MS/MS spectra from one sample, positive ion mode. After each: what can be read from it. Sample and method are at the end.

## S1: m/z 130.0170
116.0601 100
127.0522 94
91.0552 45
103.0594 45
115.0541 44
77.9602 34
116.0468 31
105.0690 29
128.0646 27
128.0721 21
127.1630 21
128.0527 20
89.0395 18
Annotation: Unassigned. Retention time: 4.3 min.

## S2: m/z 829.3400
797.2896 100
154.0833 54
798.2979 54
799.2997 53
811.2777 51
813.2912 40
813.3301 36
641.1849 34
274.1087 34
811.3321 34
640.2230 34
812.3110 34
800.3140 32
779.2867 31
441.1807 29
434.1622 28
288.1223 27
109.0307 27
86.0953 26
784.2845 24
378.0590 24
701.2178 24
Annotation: Losses from the precursor: NH3 to 812.3110, H2O to 811.3321, CH5N to 798.2979, C2H7N to 784.2845. Retention time: 4.4 min.

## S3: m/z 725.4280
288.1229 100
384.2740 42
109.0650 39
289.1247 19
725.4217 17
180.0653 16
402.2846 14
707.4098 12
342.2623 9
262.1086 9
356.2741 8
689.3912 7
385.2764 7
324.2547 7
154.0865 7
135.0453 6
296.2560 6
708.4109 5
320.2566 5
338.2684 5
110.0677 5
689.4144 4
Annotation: By mass alone: 154.0865 C8H12NO2+, 109.0650 C7H9O+. Retention time: 4.4 min.

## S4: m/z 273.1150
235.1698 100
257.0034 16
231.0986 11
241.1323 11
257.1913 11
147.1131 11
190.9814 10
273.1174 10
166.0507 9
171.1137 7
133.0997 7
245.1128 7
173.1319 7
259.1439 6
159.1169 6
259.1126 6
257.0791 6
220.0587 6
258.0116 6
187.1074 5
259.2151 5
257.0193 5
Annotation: By mass alone: 159.1169 C12H15+. Retention time: 4.4 min.

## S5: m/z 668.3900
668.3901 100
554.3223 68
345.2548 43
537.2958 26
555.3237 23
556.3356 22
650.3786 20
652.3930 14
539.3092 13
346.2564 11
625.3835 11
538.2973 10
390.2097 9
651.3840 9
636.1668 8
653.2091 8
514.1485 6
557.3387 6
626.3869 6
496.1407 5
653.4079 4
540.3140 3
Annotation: Losses from the precursor: H2O to 650.3786, HNCO to 625.3835. Formula candidates: C41H51FN3O4+ (score 0.52, explains 83%). The first would be C41H50FN3O4 as [M+H]+. If C41H51FN3O4+: peaks explained: 650.3786 C41H49FN3O3+, 625.3835 C40H50FN2O3+, 554.3223 C40H41FN+, 537.2958 C40H38F+. Retention time: 4.5 min.

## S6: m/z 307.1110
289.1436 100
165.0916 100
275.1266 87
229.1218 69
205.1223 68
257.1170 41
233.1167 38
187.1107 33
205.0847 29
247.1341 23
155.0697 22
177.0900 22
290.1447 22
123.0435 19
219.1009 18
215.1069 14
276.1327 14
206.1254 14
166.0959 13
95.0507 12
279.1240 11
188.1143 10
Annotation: Unassigned. Retention time: 4.5 min.

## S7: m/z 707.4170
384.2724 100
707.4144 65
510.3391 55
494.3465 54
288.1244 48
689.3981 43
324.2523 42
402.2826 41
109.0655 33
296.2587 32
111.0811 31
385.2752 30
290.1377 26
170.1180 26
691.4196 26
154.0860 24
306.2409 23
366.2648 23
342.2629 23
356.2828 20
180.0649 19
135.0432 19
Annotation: By mass alone: 170.1180 C9H16NO2+, 111.0811 C7H11O+, 109.0655 C7H9O+. Retention time: 4.5 min.

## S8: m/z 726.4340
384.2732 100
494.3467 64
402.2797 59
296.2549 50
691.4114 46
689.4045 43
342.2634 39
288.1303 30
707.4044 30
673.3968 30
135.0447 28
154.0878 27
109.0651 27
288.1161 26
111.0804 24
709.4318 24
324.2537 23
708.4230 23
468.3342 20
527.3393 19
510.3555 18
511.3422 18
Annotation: Losses from the precursor: H2O to 708.4230. By mass alone: 109.0651 C7H9O+. Retention time: 4.5 min.

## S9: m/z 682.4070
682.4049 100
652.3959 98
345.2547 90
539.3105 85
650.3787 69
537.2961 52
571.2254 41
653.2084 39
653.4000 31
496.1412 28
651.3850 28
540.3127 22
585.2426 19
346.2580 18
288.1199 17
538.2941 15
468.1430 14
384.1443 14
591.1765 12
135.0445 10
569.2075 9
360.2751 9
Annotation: Losses from the precursor: CH2O to 652.3959, CH4O to 650.3787. Retention time: 4.5 min.

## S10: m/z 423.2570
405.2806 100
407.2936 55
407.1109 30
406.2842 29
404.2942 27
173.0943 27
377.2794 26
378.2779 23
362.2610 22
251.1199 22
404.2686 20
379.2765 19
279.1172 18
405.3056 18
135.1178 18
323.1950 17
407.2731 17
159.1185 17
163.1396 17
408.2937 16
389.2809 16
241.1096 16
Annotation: By mass alone: 135.1178 C10H15+. Retention time: 4.6 min.

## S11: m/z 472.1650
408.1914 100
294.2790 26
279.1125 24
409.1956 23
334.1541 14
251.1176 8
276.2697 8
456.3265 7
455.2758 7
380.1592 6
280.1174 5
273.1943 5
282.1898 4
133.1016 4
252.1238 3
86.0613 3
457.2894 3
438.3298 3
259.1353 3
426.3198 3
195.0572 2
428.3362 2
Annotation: Ion formula probably C24H27ClN3O5+. Retention time: 4.6 min.
Assigned peaks: 133.1016 C10H13+ | 251.1176 C16H15N2O+ | 408.1914 C23H26N3O4+

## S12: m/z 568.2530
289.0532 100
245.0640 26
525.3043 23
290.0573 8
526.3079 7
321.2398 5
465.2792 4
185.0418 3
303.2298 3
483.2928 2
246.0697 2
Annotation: Ion formula probably C29H39NNaO9+. Retention time: 4.6 min.
Assigned peaks: 245.0640 C8H14NaO7+ | 289.0532 C9H14NaO9+

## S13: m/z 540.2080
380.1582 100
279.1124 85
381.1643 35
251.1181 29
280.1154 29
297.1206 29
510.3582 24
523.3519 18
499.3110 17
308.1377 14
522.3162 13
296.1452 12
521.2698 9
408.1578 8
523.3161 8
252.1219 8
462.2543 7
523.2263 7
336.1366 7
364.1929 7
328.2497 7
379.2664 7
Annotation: No confident match or formula. Retention time: 4.7 min.

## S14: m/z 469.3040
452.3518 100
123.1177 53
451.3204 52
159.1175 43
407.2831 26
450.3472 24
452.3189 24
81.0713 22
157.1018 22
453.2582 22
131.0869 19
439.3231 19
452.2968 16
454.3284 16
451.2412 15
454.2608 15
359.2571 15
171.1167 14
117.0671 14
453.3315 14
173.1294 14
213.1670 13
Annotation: By mass alone: 171.1167 C13H15+, 159.1175 C12H15+, 157.1018 C12H13+, 123.1177 C9H15+. Retention time: 4.7 min.

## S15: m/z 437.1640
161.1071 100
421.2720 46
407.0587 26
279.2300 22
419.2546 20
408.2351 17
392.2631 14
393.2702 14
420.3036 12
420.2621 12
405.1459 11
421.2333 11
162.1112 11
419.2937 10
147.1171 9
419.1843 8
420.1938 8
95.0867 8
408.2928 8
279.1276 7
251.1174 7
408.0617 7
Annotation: By mass alone: 161.1071 C10H13N2+, 147.1171 C11H15+. Retention time: 4.7 min.

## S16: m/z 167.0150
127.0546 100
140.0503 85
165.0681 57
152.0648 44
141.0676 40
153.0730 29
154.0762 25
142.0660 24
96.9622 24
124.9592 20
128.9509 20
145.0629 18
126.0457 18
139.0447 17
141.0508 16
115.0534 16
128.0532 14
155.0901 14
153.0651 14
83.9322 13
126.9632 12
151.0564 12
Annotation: Not annotated. Retention time: 4.7 min.

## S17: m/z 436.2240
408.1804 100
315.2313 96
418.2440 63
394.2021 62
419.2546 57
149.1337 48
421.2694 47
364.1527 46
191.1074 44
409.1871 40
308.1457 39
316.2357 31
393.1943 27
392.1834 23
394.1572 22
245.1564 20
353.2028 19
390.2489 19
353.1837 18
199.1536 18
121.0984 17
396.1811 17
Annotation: Not annotated. Retention time: 4.8 min.

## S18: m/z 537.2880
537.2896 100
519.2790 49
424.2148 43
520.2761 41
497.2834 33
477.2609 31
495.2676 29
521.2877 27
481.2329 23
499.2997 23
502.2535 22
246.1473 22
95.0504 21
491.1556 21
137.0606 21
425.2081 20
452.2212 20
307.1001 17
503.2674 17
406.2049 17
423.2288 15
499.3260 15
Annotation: Losses from the precursor: H2O to 519.2790. By mass alone: 137.0606 C8H9O2+. Retention time: 4.9 min.

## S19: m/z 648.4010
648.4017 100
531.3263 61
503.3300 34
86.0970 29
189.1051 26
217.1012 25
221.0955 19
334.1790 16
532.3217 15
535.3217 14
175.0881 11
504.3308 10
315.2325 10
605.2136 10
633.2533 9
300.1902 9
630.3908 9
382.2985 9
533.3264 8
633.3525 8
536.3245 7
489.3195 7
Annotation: Losses from the precursor: H2O to 630.3908. By mass alone: 86.0970 C5H12N+. Often a marker: 86.0970 (leucine or isoleucine immonium); isomers are possible. Retention time: 5.0 min.

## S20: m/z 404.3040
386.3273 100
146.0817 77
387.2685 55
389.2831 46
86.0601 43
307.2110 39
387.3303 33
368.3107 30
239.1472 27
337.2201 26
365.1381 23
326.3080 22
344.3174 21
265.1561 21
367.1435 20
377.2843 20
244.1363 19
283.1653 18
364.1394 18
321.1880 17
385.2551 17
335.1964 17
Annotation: By mass alone: 146.0817 C6H12NO3+, 86.0601 C4H8NO+. Retention time: 5.0 min.

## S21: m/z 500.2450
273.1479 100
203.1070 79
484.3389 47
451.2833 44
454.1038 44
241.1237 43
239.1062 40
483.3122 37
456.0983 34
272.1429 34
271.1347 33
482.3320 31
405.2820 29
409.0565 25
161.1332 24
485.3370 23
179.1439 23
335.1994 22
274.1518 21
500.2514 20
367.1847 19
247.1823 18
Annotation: By mass alone: 161.1332 C12H17+. Retention time: 5.0 min.

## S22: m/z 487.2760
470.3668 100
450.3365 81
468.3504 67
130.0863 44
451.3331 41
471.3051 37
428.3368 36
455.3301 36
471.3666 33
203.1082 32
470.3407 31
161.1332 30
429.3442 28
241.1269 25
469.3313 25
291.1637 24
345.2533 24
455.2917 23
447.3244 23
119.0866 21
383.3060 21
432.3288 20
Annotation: By mass alone: 161.1332 C12H17+, 130.0863 C6H12NO2+. Retention time: 5.0 min.

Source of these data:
Sample origin: Lecanicillium psalliotae
MS platform: Xevo TQ MS
Run details: medium: brown rice; strain: H35
Dataset: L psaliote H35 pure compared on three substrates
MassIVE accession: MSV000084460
